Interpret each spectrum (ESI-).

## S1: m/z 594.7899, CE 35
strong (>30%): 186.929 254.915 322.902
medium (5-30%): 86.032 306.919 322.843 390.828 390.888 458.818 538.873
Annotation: Likely inorganic or metal-containing ion. Confidence 0.80. The spectrum may be mixed. Retention time: 3 s.

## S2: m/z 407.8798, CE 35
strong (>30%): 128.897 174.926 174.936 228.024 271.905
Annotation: Likely inorganic or metal-containing ion. Confidence 0.65. Retention time: 9 s.

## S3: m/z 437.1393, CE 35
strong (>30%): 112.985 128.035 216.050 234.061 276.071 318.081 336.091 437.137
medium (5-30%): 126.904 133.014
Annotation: Neutral losses: C8H13NO5 to 234.061. Retention time: 92 s.

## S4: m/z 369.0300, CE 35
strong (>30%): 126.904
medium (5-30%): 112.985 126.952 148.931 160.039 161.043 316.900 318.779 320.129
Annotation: Likely inorganic or metal-containing ion. Confidence 0.65. The spectrum may be mixed. Retention time: 93 s.

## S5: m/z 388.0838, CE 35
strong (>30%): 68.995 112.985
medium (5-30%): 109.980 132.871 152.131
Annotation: Likely inorganic or metal-containing ion. Confidence 0.65. Retention time: 95 s.

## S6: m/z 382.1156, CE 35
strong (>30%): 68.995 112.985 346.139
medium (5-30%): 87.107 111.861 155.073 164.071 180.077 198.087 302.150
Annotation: Formula candidates: C20H20ClF3NO-, score 0.31. Neutral losses: HCl to 346.139, HPO3 to 302.150. Retention time: 95 s.

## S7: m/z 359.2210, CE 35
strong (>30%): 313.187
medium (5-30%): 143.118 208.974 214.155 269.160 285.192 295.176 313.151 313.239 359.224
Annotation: Formula candidates: C17H31N2O6-, score 0.14. Retention time: 104 s.

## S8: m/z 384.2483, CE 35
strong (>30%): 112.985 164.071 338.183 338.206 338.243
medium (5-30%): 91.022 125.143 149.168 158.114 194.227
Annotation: Neutral losses: CH2O2 to 338.243, C2H6O to 338.206. Retention time: 107 s.

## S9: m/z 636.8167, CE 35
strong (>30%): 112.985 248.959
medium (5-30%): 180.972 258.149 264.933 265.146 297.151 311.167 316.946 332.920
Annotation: Likely inorganic or metal-containing ion. Confidence 0.80. Retention time: 110 s.

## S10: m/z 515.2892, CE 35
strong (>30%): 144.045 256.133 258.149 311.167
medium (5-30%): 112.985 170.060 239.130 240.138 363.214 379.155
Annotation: Formula candidates: C32H39N2O4-, score 0.10. Retention time: 112 s.

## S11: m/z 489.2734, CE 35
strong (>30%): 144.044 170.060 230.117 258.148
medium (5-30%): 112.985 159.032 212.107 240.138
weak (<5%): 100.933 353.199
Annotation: Formula candidates: C30H37N2O4-, score 0.27. Retention time: 112 s.

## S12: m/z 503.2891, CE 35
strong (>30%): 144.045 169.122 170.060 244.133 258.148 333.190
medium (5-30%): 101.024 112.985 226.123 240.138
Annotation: Unknown. The spectrum may be mixed. Retention time: 112 s.

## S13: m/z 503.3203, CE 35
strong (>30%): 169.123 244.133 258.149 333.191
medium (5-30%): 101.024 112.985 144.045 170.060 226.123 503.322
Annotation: Ion formula C26H47O9-; adduct and structure open. Retention time: 113 s.

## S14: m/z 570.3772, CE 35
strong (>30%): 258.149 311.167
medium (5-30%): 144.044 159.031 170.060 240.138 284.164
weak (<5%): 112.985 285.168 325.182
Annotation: Formula candidates: C34H52NO6-, score 0.68. If right, neutral C34H53NO6, [M-H]-. Under C34H52NO6-: assigned ions: 325.182 C21H25O3-, 285.168 C15H25O5-, 284.164 C18H22NO2-, 258.149 C16H20NO2-, 240.138 C16H18NO-, 170.060 C11H8NO-, 144.044 C9H6NO-. Retention time: 114 s.

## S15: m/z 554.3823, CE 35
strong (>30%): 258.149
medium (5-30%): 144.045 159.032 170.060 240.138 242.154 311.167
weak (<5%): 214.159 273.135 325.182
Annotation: Formula candidates: C34H52NO5-, score 0.67. If right, neutral C34H53NO5, [M-H]-. Under C34H52NO5-: assigned ions: 311.167 C20H23O3-, 258.149 C16H20NO2-, 242.154 C16H20NO-, 240.138 C16H18NO-, 170.060 C11H8NO-, 144.045 C9H6NO-. Retention time: 114 s.

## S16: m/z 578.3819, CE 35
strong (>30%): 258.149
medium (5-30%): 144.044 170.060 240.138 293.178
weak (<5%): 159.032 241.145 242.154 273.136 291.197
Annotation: Formula candidates: C29H57NO8P-, score 0.66; C36H52NO5-, score 0.09. Under C29H57NO8P-: peaks explained: 170.060 C11H8NO-, 144.044 C9H6NO-. Retention time: 114 s.

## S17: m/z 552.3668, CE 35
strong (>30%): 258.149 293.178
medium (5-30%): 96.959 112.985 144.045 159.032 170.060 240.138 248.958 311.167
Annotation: Formula candidates: C27H55NO8P-, score 0.65. Under C27H55NO8P-: main product ions: 170.060 C11H8NO-, 144.045 C9H6NO-. The spectrum may be mixed. Retention time: 115 s.

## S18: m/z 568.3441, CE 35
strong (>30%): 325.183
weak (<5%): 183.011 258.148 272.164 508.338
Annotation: Formula candidates: C34H50NO4S-, score 0.23. Retention time: 116 s.

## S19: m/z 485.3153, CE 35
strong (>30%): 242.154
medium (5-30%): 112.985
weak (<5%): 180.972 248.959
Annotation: Best ion formula, uncertain: C26H45O8-. This ion alone may not settle the call. Confidence 0.56. Retention time: 116 s.

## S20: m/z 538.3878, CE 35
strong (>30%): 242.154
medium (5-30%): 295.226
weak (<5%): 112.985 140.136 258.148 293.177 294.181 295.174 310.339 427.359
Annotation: Formula candidates: C27H57NO7P-, score 0.79. Retention time: 117 s.

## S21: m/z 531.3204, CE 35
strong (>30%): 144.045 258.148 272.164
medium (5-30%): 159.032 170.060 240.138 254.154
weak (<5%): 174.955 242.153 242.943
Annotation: Formula candidates: C33H43N2O4-, score 0.20. Retention time: 118 s.

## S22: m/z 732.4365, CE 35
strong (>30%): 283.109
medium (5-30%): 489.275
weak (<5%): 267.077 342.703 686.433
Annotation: Formula candidates: C44H63NO6P-, score 0.09. Retention time: 119 s.

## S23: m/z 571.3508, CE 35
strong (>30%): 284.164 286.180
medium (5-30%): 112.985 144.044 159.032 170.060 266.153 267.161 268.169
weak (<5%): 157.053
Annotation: Formula candidates: C29H52N2O7P-, score 0.16. Retention time: 120 s.

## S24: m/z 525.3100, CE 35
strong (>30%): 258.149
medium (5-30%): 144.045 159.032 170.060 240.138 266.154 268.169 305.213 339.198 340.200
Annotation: Formula candidates: C34H41N2O3-, score 0.13. Retention time: 120 s.

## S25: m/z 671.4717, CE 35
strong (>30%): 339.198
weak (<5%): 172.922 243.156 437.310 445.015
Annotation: Unassigned. Retention time: 121 s.

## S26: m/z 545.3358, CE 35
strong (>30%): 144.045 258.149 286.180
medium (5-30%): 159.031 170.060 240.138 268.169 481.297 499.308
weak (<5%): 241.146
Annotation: Formula candidates: C27H50N2O7P-, score 0.14. Retention time: 122 s.

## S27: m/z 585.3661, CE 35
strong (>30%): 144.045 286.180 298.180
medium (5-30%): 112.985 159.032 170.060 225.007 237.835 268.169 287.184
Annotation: Best ion formula, uncertain: C31H53O10-. This ion alone may not settle the call. Confidence 0.71. Retention time: 123 s.

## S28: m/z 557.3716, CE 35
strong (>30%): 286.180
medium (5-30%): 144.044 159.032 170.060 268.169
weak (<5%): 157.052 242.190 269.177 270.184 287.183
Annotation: Formula candidates: C29H54N2O6P-, score 0.14. Retention time: 124 s.

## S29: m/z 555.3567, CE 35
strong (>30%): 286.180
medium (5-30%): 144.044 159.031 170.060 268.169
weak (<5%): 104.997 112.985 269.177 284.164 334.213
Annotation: Formula candidates: C36H47N2O3-, score 0.22; C28H51N4O5S-, score 0.08. Retention time: 127 s.

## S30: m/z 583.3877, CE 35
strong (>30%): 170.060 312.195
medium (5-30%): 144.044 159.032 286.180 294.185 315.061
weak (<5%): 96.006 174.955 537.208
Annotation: Formula candidates: C31H56N2O6P-, score 0.09. Retention time: 127 s.

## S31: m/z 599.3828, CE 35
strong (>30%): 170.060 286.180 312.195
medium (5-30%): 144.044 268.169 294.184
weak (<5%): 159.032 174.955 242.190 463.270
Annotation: Formula candidates: C31H56N2O7P-, score 0.12. Retention time: 127 s.

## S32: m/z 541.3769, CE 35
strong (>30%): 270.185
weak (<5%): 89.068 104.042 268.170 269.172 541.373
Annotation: Ion formula C30H53O8-; adduct and structure open. A better scan would help confirm this. Confidence 0.94. Retention time: 129 s.

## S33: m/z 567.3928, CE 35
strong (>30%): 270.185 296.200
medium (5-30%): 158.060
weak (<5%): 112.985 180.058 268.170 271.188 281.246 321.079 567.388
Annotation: Ion formula C32H55O8-; adduct and structure open. A better scan would help confirm this. Confidence 0.96. Retention time: 129 s.

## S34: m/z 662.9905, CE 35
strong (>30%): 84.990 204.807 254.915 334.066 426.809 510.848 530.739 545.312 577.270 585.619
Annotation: Likely inorganic or metal-containing ion. Confidence 0.65. Retention time: 132 s.

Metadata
Organism: Homo sapiens
Mass spectrometer: Obitrap ID-X Tribrid
Study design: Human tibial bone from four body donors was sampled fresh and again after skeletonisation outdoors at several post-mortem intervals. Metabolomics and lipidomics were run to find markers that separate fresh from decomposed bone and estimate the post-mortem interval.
Clinical group: deceased body donor
Method: HILIC, negative ESI, metabolomics
Decomposition stage: Fresh
Time: 2-10 days (fresh, pre-placement)
Material: tibial bone
Title: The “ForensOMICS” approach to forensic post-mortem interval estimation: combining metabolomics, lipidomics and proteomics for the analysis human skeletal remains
